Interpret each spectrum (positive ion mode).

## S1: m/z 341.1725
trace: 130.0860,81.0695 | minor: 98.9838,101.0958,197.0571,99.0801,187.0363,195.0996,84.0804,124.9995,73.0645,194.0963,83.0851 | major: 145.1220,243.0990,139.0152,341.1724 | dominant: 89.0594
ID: Tentative composition C14H30O7P+. Observed at 455 s.
Assigned peaks: 73.0645: C4H9O+; 83.0851: C6H11+; 89.0594: C4H9O2+; 98.9838: H4O4P+; 99.0801: C6H11O+; 101.0958: C6H13O+; 124.9995: C2H6O4P+; 139.0152: C3H8O4P+; 145.1220: C8H17O2+ (loss of C6H13O5P); 187.0363: C4H12O6P+ (loss of C10H18O); 197.0571: C6H14O5P+ (loss of C8H16O2); 243.0990: C8H20O6P+ (loss of C6H10O); 341.1724: C14H30O7P+ (precursor)

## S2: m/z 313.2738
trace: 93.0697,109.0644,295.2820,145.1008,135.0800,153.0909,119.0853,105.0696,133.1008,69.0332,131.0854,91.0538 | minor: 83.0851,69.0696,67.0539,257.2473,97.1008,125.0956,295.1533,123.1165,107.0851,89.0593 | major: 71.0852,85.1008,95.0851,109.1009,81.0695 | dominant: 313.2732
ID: Tentatively the lipid MG 16:0 (C19H38O4, [M+H-H2O]+). Observed at 456 s.
Assigned peaks: 67.0539: C5H7+; 69.0332: C4H5O+; 69.0696: C5H9+; 71.0852: C5H11+; 81.0695: C6H9+; 83.0851: C6H11+; 85.1008: C6H13+; 91.0538: C7H7+; 93.0697: C7H9+; 95.0851: C7H11+; 97.1008: C7H13+; 105.0696: C8H9+; 107.0851: C8H11+; 109.0644: C7H9O+; 109.1009: C8H13+; 119.0853: C9H11+ (loss of C10H26O3); 123.1165: C9H15+ (loss of C10H22O3); 125.0956: C8H13O+ (loss of C11H24O2); 131.0854: C10H11+ (loss of C9H26O3); 133.1008: C10H13+ (loss of C9H24O3); 135.0800: C9H11O+ (loss of C10H26O2); 145.1008: C11H13+ (loss of C8H24O3); 153.0909: C9H13O2+ (loss of C10H24O); 257.2473: C16H33O2+ (loss of C3H4O); 313.2732: C19H37O3+ (precursor)

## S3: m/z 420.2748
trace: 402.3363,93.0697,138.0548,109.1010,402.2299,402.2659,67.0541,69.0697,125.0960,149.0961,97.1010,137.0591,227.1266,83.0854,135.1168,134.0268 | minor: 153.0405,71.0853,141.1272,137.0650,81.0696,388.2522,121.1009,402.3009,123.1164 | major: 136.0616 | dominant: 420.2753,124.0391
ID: By mass alone: 141.1272 C9H17O+, 138.0548 C7H8NO2+, 136.0616 C5H6N5+, 124.0391 C6H6NO2+, 123.1164 C9H15+, 121.1009 C9H13+, 109.1010 C8H13+, 93.0697 C7H9+, 81.0696 C6H9+, 71.0853 C5H11+, 67.0541 C5H7+. No confident formula. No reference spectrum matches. Observed at 456 s.

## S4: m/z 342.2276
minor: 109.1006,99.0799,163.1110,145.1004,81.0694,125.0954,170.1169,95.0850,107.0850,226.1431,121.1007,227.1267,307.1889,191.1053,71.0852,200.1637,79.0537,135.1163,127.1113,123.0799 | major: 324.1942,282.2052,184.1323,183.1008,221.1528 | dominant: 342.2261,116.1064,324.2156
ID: Tentative composition C18H32NO5+. Observed at 465 s.
Assigned peaks: 71.0852: C5H11+; 79.0537: C6H7+; 81.0694: C6H9+; 95.0850: C7H11+; 99.0799: C6H11O+; 107.0850: C8H11+; 109.1006: C8H13+; 116.1064: C6H14NO+; 121.1007: C9H13+; 123.0799: C8H11O+; 125.0954: C8H13O+; 127.1113: C8H15O+; 135.1163: C10H15+; 145.1004: C11H13+ (loss of C7H19NO5); 163.1110: C11H15O+ (loss of C7H17NO4); 170.1169: C9H16NO2+ (loss of C9H16O3); 183.1008: C10H15O3+ (loss of C8H17NO2); 184.1323: C10H18NO2+ (loss of C8H14O3); 200.1637: C11H22NO2+ (loss of C7H10O3); 221.1528: C14H21O2+ (loss of C4H11NO3); 226.1431: C12H20NO3+ (loss of C6H12O2); 227.1267: C12H19O4+ (loss of C6H13NO); 282.2052: C16H28NO3+ (loss of C2H4O2); 307.1889: C18H27O4+ (loss of H2O + NH3); 324.2156: C18H30NO4+ (loss of H2O); 342.2261: C18H32NO5+ (precursor)

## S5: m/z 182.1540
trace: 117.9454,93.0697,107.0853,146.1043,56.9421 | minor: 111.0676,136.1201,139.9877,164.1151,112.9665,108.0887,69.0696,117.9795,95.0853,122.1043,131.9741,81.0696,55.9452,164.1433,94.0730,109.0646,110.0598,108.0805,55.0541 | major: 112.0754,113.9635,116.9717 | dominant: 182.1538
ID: C11H20NO+; most likely C11H19NO as [M+H]+. No structure assigned. Observed at 466 s.

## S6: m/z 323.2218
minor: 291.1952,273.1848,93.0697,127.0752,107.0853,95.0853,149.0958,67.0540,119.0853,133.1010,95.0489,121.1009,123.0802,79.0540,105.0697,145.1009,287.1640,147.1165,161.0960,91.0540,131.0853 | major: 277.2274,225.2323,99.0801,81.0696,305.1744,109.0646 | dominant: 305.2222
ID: C19H31O4+; most likely C19H30O4 as [M+H]+. No structure assigned. Observed at 466 s.

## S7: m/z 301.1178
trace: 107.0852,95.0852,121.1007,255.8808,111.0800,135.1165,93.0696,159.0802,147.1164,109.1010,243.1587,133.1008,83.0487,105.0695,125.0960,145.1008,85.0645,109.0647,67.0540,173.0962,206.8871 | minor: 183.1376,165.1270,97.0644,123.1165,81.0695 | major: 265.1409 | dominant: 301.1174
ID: C13H23ClNaO4+; most likely C13H23ClO4 as [M+Na]+. No structure assigned. Observed at 472 s.
Assigned peaks: 67.0540: C5H7+; 81.0695: C6H9+; 83.0487: C5H7O+; 85.0645: C5H9O+; 93.0696: C7H9+; 95.0852: C7H11+; 97.0644: C6H9O+; 105.0695: C8H9+ (loss of C5H14ClNaO4); 107.0852: C8H11+ (loss of C5H12ClNaO4); 109.0647: C7H9O+ (loss of C6H14ClNaO3); 109.1010: C8H13+ (loss of C5H10ClNaO4); 111.0800: C7H11O+ (loss of C6H12ClNaO3); 121.1007: C9H13+ (loss of C4H10ClNaO4); 123.1165: C9H15+ (loss of C4H8ClNaO4); 125.0960: C8H13O+ (loss of C5H10ClNaO3); 133.1008: C10H13+ (loss of C3H10ClNaO4); 135.1165: C10H15+ (loss of C3H8ClNaO4); 145.1008: C11H13+ (loss of C2H10ClNaO4); 147.1164: C11H15+ (loss of C2H8ClNaO4); 165.1270: C11H17O+ (loss of C2H6ClNaO3); 183.1376: C11H19O2+ (loss of C2H4ClNaO2); 243.1587: C13H23O4+ (loss of ClNa); 265.1409: C13H22NaO4+ (loss of HCl); 301.1174: C13H23ClNaO4+ (precursor)

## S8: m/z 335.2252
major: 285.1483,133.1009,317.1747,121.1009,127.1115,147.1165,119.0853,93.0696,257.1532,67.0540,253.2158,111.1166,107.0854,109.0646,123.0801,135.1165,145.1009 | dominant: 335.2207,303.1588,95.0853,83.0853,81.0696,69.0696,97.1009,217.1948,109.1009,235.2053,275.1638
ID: By mass alone: 147.1165 C11H15+, 145.1009 C11H13+, 135.1165 C10H15+, 133.1009 C10H13+, 127.1115 C8H15O+, 123.0801 C8H11O+, 121.1009 C9H13+, 119.0853 C9H11+, 111.1166 C8H15+, 109.1009 C8H13+, 109.0646 C7H9O+, 107.0854 C8H11+, 97.1009 C7H13+, 95.0853 C7H11+, 93.0696 C7H9+, 83.0853 C6H11+, 81.0696 C6H9+, 69.0696 C5H9+, 67.0540 C5H7+. No confident formula. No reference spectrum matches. Observed at 483 s.

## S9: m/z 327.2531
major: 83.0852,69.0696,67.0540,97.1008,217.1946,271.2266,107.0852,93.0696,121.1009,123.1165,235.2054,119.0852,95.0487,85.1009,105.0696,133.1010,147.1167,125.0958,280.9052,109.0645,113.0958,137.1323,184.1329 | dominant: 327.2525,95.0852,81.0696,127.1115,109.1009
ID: Tentatively the lipid MG 16:1;O (C19H36O5, [M+H-H2O]+). Observed at 489 s.
Assigned peaks: 67.0540: C5H7+; 69.0696: C5H9+; 81.0696: C6H9+; 83.0852: C6H11+; 85.1009: C6H13+; 93.0696: C7H9+; 95.0487: C6H7O+; 95.0852: C7H11+; 97.1008: C7H13+; 105.0696: C8H9+; 107.0852: C8H11+; 109.0645: C7H9O+; 109.1009: C8H13+; 113.0958: C7H13O+; 119.0852: C9H11+; 121.1009: C9H13+; 123.1165: C9H15+; 125.0958: C8H13O+; 127.1115: C8H15O+; 133.1010: C10H13+ (loss of C9H22O4); 137.1323: C10H17+ (loss of C9H18O4); 147.1167: C11H15+ (loss of C8H20O4); 217.1946: C16H25+ (loss of C3H10O4); 235.2054: C16H27O+ (loss of C3H8O3); 271.2266: C16H31O3+ (loss of C3H4O); 327.2525: C19H35O4+ (precursor)

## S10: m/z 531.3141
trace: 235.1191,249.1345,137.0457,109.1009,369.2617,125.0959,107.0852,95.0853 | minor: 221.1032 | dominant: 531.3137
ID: By mass alone: 137.0457 C5H5N4O+. Tentative formulas, best first: C23H43N6O8+ (score 0.23, explains 100%). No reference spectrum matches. Observed at 491 s.

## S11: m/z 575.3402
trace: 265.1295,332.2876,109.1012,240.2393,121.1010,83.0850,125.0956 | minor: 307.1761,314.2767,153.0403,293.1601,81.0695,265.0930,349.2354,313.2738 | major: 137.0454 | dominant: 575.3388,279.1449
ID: By mass alone: 137.0454 C5H5N4O+, 81.0695 C6H9+. No confident formula. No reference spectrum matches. Observed at 497 s.

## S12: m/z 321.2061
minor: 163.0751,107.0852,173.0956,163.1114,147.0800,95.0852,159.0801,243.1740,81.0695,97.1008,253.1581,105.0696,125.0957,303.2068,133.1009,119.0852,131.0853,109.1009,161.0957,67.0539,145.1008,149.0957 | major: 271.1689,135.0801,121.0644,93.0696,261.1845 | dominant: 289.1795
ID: C19H29O4+; most likely C19H28O4 as [M+H]+. No structure assigned. Observed at 498 s.
Assigned peaks: 67.0539: C5H7+; 81.0695: C6H9+; 93.0696: C7H9+; 95.0852: C7H11+; 97.1008: C7H13+; 105.0696: C8H9+; 107.0852: C8H11+; 109.1009: C8H13+; 119.0852: C9H11+; 121.0644: C8H9O+; 125.0957: C8H13O+ (loss of C11H16O3); 131.0853: C10H11+ (loss of C9H18O4); 133.1009: C10H13+ (loss of C9H16O4); 135.0801: C9H11O+ (loss of C10H18O3); 145.1008: C11H13+ (loss of C8H16O4); 147.0800: C10H11O+ (loss of C9H18O3); 149.0957: C10H13O+ (loss of C9H16O3); 159.0801: C11H11O+ (loss of C8H18O3); 161.0957: C11H13O+ (loss of C8H16O3); 163.0751: C10H11O2+ (loss of C9H18O2); 163.1114: C11H15O+ (loss of C8H14O3); 173.0956: C12H13O+ (loss of C7H16O3); 243.1740: C17H23O+ (loss of C2H6O3); 253.1581: C18H21O+ (loss of CH8O3); 261.1845: C17H25O2+ (loss of C2H4O2); 271.1689: C18H23O2+ (loss of CH6O2); 289.1795: C18H25O3+ (loss of CH4O)
Candidates for C19H28O4 [M+H]+, with the chance of each: CCC1=C(C=CC(=O)CCCCCCCC(=O)OC)CCC1=O: 0.18; not listed: 0.82

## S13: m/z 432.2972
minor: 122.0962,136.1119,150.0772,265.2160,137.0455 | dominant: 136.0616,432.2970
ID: Tentative composition C23H38N5O3+. Likely class: Imidazopyrimidines. Observed at 518 s.
Assigned peaks: 122.0962: C8H12N+; 136.0616: C5H6N5+; 136.1119: C9H14N+; 137.0455: C5H5N4O+; 150.0772: C6H8N5+; 265.2160: C17H29O2+ (loss of C6H9N5O); 432.2970: C23H38N5O3+ (precursor)

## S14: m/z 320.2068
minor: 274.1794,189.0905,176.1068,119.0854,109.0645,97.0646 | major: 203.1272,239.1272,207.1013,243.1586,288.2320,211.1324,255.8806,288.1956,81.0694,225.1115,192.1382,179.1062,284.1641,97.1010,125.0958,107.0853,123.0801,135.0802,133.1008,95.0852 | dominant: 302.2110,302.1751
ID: C15H30NO6+; most likely C15H26O6 as [M+NH4]+. No structure assigned. A better scan would help confirm this. Observed at 521 s.
Assigned peaks: 81.0694: C6H9+; 95.0852: C7H11+; 97.0646: C6H9O+; 97.1010: C7H13+; 107.0853: C8H11+; 109.0645: C7H9O+; 119.0854: C9H11+; 123.0801: C8H11O+ (loss of C7H19NO5); 125.0958: C8H13O+ (loss of C7H17NO5); 133.1008: C10H13+ (loss of C5H17NO6); 135.0802: C9H11O+ (loss of C6H19NO5); 176.1068: C11H14NO+ (loss of C4H16O5); 189.0905: C12H13O2+ (loss of C3H17NO4); 192.1382: C12H18NO+ (loss of C3H12O5); 203.1272: C10H19O4+ (loss of C5H11NO2); 207.1013: C12H15O3+ (loss of C3H15NO3); 211.1324: C12H19O3+ (loss of C3H11NO3); 225.1115: C12H17O4+ (loss of C3H13NO2); 239.1272: C13H19O4+ (loss of C2H11NO2); 243.1586: C13H23O4+ (loss of C2H7NO2)

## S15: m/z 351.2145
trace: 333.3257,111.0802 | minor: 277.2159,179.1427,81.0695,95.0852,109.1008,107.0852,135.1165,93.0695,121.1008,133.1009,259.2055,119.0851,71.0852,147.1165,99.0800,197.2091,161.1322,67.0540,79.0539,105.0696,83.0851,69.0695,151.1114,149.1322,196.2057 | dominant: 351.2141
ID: Tentative composition C18H32NaO5+. This spectrum alone may not be enough to confirm it. Observed at 523 s.
Assigned peaks: 67.0540: C5H7+; 69.0695: C5H9+; 71.0852: C5H11+; 79.0539: C6H7+; 81.0695: C6H9+; 83.0851: C6H11+; 93.0695: C7H9+; 95.0852: C7H11+; 99.0800: C6H11O+; 105.0696: C8H9+; 107.0852: C8H11+; 109.1008: C8H13+; 111.0802: C7H11O+; 119.0851: C9H11+; 121.1008: C9H13+; 133.1009: C10H13+; 135.1165: C10H15+; 147.1165: C11H15+; 149.1322: C11H17+; 151.1114: C10H15O+; 161.1322: C12H17+ (loss of C6H15NaO5); 179.1427: C12H19O+ (loss of C6H13NaO4); 259.2055: C18H27O+ (loss of H5NaO4); 277.2159: C18H29O2+ (loss of H3NaO3); 351.2141: C18H32NaO5+ (precursor)

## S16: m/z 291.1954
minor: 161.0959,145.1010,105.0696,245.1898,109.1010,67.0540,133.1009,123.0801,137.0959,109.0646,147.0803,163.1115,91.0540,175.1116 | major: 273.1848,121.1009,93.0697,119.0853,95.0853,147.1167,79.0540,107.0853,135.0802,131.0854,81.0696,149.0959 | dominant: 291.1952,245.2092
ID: Composition C18H27O3+; not identified further. Observed at 532 s.
Assigned peaks: 67.0540: C5H7+; 79.0540: C6H7+; 81.0696: C6H9+; 91.0540: C7H7+; 93.0697: C7H9+ (loss of C11H18O3); 95.0853: C7H11+ (loss of C11H16O3); 105.0696: C8H9+ (loss of C10H18O3); 107.0853: C8H11+ (loss of C10H16O3); 109.0646: C7H9O+ (loss of C11H18O2); 109.1010: C8H13+ (loss of C10H14O3); 119.0853: C9H11+ (loss of C9H16O3); 121.1009: C9H13+ (loss of C9H14O3); 123.0801: C8H11O+ (loss of C10H16O2); 131.0854: C10H11+ (loss of C8H16O3); 133.1009: C10H13+ (loss of C8H14O3); 135.0802: C9H11O+ (loss of C9H16O2); 137.0959: C9H13O+ (loss of C9H14O2); 145.1010: C11H13+ (loss of C7H14O3); 147.0803: C10H11O+ (loss of C8H16O2); 147.1167: C11H15+ (loss of C7H12O3); 149.0959: C10H13O+ (loss of C8H14O2); 161.0959: C11H13O+ (loss of C7H14O2); 163.1115: C11H15O+ (loss of C7H12O2); 175.1116: C12H15O+ (loss of C6H12O2); 245.1898: C17H25O+ (loss of CH2O2); 273.1848: C18H25O2+ (loss of H2O); 291.1952: C18H27O3+ (precursor)

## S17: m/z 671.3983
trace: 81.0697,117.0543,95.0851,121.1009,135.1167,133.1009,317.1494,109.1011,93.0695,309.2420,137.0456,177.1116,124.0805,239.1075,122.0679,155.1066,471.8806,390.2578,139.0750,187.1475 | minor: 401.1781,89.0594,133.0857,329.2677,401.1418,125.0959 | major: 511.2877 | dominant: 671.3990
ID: By mass alone: 155.1066 C9H15O2+, 139.0750 C8H11O2+, 137.0456 C5H5N4O+, 135.1167 C10H15+, 133.1009 C10H13+, 133.0857 C6H13O3+, 125.0959 C8H13O+, 121.1009 C9H13+, 117.0543 C5H9O3+, 109.1011 C8H13+, 95.0851 C7H11+, 93.0695 C7H9+, 89.0594 C4H9O2+, 81.0697 C6H9+. Tentative formulas, best first: C31H55N6O10+ (score 0.09, explains 96%). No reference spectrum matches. Observed at 536 s.

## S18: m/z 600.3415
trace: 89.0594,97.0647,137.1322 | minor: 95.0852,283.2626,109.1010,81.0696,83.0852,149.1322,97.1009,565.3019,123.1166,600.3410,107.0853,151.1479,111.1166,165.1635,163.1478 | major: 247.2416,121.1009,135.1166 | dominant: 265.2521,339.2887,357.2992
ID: Tentatively the lipid SQMG 18:1 (C27H50O11S, [M+NH4]+). Observed at 538 s.
Assigned peaks: 81.0696: C6H9+; 83.0852: C6H11+; 95.0852: C7H11+; 97.1009: C7H13+; 107.0853: C8H11+; 109.1010: C8H13+; 111.1166: C8H15+; 121.1009: C9H13+; 123.1166: C9H15+; 135.1166: C10H15+; 149.1322: C11H17+; 151.1479: C11H19+; 163.1478: C12H19+; 165.1635: C12H21+; 247.2416: C18H31+; 265.2521: C18H33O+; 283.2626: C18H35O2+; 339.2887: C21H39O3+; 357.2992: C21H41O4+; 565.3019: C27H49O10S+ (loss of H2O + NH3); 600.3410: C27H54NO11S+ (precursor)

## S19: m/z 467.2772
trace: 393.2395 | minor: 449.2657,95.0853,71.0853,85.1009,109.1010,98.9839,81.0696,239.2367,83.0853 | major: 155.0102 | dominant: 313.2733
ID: Tentative composition C22H44O8P+. Likely class: Glycerophospholipids. Observed at 557 s.
Assigned peaks: 71.0853: C5H11+; 81.0696: C6H9+; 83.0853: C6H11+; 85.1009: C6H13+; 95.0853: C7H11+; 98.9839: H4O4P+; 109.1010: C8H13+; 155.0102: C3H8O5P+; 239.2367: C16H31O+; 313.2733: C19H37O3+ (loss of C3H7O5P); 449.2657: C22H42O7P+ (loss of H2O)

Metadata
Acquired on: Orbitrap Fusion Lumos
Study design: Interlaboratory comparison of LC-MS analysis of marine dissolved organic matter and algal (Synechococcus) extracts. Samples are algal extract (A), marine DOM matrix (M) and mixtures of the two at different ratios, run in replicates alongside blanks and a QC mix.
Sample metadata: method: positive mode, MS2, Orbitrap Fusion Lumos; material: algal extract
Project: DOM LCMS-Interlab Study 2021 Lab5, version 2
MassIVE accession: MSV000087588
